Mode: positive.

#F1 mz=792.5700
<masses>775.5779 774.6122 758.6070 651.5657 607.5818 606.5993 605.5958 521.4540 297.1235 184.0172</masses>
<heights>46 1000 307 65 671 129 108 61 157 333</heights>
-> Ion formula probably C42H83NO10P+. This scan alone may not settle the call. Observed at 27.8 min.

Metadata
Organism or sample type: Homo sapiens
MS platform: LTQ Orbitrap Velos
Preparation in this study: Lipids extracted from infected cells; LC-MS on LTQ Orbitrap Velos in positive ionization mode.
Dose: MOI 5
Treatment: icSARS-CoV infection
Method: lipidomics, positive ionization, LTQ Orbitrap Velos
Time: 36 h post-infection
Material: cells
Strain: 2B4
Dataset: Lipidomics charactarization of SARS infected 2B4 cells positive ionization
